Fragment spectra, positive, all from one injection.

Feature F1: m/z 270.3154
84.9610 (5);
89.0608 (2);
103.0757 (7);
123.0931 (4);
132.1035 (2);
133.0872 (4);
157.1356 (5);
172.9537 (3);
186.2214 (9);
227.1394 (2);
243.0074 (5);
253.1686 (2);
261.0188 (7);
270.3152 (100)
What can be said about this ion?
Best ion formula, uncertain: C18H40N+. Observed at 0.4 min.

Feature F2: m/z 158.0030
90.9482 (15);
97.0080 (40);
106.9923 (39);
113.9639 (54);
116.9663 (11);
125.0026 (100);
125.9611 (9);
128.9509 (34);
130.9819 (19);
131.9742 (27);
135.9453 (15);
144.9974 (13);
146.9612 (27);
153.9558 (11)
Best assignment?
Reads as inorganic or metal-containing ion. Observed at 0.4 min.

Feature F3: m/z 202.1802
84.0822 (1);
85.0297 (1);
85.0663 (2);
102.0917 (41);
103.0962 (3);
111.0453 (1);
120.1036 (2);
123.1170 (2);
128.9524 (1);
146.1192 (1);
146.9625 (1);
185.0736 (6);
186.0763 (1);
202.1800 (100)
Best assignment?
The ion is C11H24NO2+. A better scan would help confirm this. Observed at 0.4 min.
Assigned peaks: 102.0917 C5H12NO+ | 123.1170 C9H15+ loss of C2H9NO2 | 202.1800 C11H24NO2+ precursor
Structure candidates for C11H23NO2 [M+H]+, most likely first: 4-Hydroxy-1-(2-hydroxyethyl)-2,2,6,6-tetramethylpiperidine, CC1(C)CC(O)CC(C)(C)N1CCO (0.10) | none of these (0.90)

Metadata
Sample origin: Homo sapiens
MS platform: Q Exactive
Preparation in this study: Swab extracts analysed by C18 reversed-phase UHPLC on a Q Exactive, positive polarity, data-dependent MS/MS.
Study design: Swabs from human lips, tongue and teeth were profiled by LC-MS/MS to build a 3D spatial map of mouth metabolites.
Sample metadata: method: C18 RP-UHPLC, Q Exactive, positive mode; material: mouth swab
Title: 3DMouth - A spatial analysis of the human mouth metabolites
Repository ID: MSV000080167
